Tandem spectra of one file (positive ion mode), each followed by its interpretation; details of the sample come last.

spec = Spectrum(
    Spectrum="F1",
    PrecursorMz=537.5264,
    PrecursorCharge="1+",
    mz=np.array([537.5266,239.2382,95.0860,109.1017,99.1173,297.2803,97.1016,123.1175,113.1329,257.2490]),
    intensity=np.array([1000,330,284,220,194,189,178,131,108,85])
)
Tentative formulas, best first: C35H69O3+ (score 0.87, explains 90%). Top candidate: [M+H]+ of C35H68O3. If C35H69O3+: fragment formulas: 297.2803 C19H37O2+, 257.2490 C16H33O2+, 239.2382 C16H31O+, 123.1175 C9H15+, 113.1329 C8H17+, 109.1017 C8H13+, 99.1173 C7H15+, 97.1016 C7H13+, 95.0860 C7H11+. RT 1463 s.

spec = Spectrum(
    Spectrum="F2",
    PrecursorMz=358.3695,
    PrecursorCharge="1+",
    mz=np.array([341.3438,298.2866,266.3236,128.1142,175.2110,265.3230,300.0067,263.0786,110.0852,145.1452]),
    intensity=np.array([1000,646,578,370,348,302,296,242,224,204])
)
Tentatively behenic-acid, CCCCCCCCCCCCCCCCCCCCCC(=O)O or a related isomer (C22H44O2, [M+NH4]+). Much of the strong signal is not assigned to this ion. RT 1523 s.

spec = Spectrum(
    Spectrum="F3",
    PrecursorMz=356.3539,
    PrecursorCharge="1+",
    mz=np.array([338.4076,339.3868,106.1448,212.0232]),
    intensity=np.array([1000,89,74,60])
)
Ion formula C22H46NO2+; adduct and structure open. Much of the strong signal is not assigned to this ion. RT 1506 s.

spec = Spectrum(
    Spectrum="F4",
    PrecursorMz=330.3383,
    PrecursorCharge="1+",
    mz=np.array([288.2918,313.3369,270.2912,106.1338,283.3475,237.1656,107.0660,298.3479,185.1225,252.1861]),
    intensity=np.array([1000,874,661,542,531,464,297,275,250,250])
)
Ion formula C20H44NO2+; adduct and structure open. RT 1509 s.

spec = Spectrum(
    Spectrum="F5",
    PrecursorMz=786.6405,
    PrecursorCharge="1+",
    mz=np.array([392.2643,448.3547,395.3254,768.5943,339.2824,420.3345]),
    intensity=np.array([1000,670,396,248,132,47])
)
Ion formula C45H89NO7P+; adduct and structure open. A better scan would help confirm this. RT 1505 s.

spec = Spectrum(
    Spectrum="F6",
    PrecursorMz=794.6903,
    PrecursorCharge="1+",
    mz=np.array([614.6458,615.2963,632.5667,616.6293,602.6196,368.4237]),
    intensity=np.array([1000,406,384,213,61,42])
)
Tentative composition C48H92NO7+. RT 1476 s.

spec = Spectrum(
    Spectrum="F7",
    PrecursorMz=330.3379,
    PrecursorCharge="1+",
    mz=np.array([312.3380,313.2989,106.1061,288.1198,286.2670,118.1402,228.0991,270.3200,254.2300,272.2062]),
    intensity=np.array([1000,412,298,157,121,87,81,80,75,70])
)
Tentative composition C20H44NO2+. Much of the strong signal is not assigned to this ion. RT 1459 s.

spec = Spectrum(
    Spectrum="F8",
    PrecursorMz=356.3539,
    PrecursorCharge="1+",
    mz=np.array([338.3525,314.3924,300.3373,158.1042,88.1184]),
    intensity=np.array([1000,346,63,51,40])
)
Ion formula C22H46NO2+; adduct and structure open. Much of the strong signal is not assigned to this ion. RT 1525 s.

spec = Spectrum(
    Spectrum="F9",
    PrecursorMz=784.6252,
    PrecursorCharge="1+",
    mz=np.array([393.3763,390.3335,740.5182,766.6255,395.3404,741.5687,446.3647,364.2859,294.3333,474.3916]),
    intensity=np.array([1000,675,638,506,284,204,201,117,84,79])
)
Tentative composition C45H87NO7P+. RT 1456 s.

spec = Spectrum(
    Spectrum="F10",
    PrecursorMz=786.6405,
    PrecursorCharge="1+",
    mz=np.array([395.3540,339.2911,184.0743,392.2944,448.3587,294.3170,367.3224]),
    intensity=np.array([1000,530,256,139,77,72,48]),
    assignment=["C25H47O3+","C21H39O3+","C5H15NO4P+","C20H43NO4P+","C24H51NO4P+","C20H40N+","C23H43O3+"]
)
Tentatively the lipid PE O-40:2 (C45H88NO7P, [M+H]+). Confidence 0.62. RT 1505 s.

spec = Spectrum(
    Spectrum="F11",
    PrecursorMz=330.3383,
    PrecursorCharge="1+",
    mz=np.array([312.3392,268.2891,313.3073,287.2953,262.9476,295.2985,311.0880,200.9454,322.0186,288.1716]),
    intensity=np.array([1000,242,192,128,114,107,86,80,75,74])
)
Ion formula C20H44NO2+; adduct and structure open. Much of the strong signal is not assigned to this ion. RT 1519 s.

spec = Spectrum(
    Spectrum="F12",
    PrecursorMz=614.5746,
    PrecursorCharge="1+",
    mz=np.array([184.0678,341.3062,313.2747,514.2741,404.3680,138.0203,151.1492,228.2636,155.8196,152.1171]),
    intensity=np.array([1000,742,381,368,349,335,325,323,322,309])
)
Tentative composition C37H76NO5+. RT 1465 s.

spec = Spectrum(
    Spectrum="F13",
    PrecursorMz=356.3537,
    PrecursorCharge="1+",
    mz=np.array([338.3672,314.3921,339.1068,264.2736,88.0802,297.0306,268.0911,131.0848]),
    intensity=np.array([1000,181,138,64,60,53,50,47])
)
Tentative composition C22H46NO2+. Much of the strong signal is not assigned to this ion. RT 1489 s.

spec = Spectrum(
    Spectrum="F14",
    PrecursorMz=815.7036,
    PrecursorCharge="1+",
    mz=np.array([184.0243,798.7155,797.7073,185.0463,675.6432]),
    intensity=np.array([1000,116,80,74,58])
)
Tentative composition C47H96N2O6P+. RT 1485 s.

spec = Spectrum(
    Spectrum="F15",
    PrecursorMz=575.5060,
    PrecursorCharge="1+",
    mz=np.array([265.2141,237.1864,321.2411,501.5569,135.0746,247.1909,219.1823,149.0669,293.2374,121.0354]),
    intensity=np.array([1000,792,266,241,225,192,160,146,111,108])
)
Tentative composition C37H67O4+. RT 1524 s.

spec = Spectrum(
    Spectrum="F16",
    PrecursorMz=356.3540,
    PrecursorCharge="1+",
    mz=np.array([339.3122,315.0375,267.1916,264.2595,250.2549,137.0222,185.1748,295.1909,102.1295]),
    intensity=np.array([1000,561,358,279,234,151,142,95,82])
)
Ion formula C22H46NO2+; adduct and structure open. RT 1515 s.

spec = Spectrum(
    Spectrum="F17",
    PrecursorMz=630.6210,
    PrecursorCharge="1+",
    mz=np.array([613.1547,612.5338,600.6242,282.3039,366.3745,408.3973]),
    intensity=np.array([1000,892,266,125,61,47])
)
Ion formula C42H80NO2+; adduct and structure open. A better scan would help confirm this. Much of the strong signal is not assigned to this ion. RT 1477 s.

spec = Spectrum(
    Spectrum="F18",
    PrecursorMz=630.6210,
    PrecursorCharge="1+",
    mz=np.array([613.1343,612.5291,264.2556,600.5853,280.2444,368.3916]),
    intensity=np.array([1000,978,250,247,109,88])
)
Ion formula C42H80NO2+; adduct and structure open. A better scan would help confirm this. Much of the strong signal is not assigned to this ion. RT 1486 s.

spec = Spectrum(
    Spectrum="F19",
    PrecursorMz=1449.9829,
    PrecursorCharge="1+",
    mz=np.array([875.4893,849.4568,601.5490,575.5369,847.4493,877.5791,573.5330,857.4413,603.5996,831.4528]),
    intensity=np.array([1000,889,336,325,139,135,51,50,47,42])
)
Tentative composition C79H144NaO17P2+. Another ion of the same compound would help confirm this. Much of the strong signal is not assigned to this ion. RT 1509 s.

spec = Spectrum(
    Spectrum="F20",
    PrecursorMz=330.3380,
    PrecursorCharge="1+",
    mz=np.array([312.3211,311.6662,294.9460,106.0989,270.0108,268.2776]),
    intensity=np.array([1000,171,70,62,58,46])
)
Tentative composition C20H44NO2+. Much of the strong signal is not assigned to this ion. RT 1500 s.

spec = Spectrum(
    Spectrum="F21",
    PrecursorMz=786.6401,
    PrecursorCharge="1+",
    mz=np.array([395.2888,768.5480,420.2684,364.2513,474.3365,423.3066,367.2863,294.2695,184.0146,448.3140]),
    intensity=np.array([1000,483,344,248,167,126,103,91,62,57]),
    assignment=["","","C24H39NO3P+","C21H34NO4+","C25H49NO5P+","","C22H39O4+","","",""]
)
Tentative composition C45H89NO7P+. A better scan would help confirm this. Confidence 0.75. RT 1496 s.

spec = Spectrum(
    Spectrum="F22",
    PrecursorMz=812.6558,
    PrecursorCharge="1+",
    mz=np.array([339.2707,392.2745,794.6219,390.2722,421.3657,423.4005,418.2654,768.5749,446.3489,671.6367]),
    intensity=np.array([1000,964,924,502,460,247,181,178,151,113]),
    assignment=["C24H35O+","","C47H87O7P+•","","","C31H51+","C25H39O3P+•","","","C45H83O3+ (loss of C2H8NO4P)"]
)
Tentatively the lipid PE O-42:3 (C47H90NO7P, [M+H]+). Confidence 0.58. RT 1499 s.

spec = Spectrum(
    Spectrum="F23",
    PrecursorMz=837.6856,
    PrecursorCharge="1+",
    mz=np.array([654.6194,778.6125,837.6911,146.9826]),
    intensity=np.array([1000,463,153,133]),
    assignment=["C42H81NNaO2+ (loss of C5H14NO4P)","C44H86NNaO6P+ (loss of C3H9N)","precursor","C2H5NaO4P+"]
)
Probably SM 42:1;O2, C47H95N2O6P, as [M+Na]+. Confidence 0.83. RT 1474 s.

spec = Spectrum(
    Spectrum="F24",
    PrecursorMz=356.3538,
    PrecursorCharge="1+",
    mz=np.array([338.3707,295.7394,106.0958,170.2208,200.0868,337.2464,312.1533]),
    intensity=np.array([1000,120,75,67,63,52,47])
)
Tentative composition C22H46NO2+. Much of the strong signal is not assigned to this ion. RT 1470 s.

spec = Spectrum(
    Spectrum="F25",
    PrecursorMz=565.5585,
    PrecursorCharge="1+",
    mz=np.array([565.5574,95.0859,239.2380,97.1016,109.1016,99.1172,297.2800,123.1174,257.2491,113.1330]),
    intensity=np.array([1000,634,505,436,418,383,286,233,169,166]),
    assignment=["precursor","C7H11+","C16H31O+","C7H13+","C8H13+","C7H15+","C19H37O2+","C9H15+","C16H33O2+","C8H17+"]
)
Tentative composition C37H73O3+. Another ion of the same compound would help confirm this. Confidence 0.54. RT 1517 s.

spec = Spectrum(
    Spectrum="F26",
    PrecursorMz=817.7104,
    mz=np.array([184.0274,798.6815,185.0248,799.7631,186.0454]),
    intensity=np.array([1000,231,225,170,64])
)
Tentative composition C47H96N2O6P+. The selected precursor is its M+2 isotope peak. RT 1466 s.

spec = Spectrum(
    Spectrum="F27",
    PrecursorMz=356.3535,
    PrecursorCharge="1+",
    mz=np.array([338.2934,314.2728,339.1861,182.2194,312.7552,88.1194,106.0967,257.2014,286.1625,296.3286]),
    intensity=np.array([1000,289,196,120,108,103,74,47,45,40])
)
Tentative composition C22H46NO2+. A better scan would help confirm this. Much of the strong signal is not assigned to this ion. RT 1480 s.

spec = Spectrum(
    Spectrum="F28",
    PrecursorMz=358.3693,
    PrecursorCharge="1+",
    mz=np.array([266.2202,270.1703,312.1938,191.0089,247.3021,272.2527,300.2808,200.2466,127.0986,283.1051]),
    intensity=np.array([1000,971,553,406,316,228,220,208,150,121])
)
Tentative composition C22H48NO2+. RT 1493 s.

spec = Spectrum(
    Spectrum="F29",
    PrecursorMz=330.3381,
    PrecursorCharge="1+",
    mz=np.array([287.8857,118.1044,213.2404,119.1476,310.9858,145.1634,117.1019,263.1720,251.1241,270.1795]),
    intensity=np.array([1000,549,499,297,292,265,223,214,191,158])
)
Tentative composition C20H44NO2+. Much of the strong signal is not assigned to this ion. RT 1483 s.

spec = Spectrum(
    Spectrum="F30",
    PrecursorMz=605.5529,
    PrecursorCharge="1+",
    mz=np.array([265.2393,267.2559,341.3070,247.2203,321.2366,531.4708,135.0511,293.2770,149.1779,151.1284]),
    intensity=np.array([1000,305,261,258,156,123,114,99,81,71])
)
Tentative composition C39H73O4+. Much of the strong signal is not assigned to this ion. RT 1468 s.

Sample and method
Organism or sample type: Homo sapiens
Instrument: LTQ Orbitrap Velos
Preparation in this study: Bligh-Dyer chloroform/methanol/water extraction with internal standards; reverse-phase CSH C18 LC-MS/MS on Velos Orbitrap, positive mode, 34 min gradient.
Time: 48 h
Treatment: viral protein NSP11 plasmid
Material: cells
Strain: HEK293T
Study: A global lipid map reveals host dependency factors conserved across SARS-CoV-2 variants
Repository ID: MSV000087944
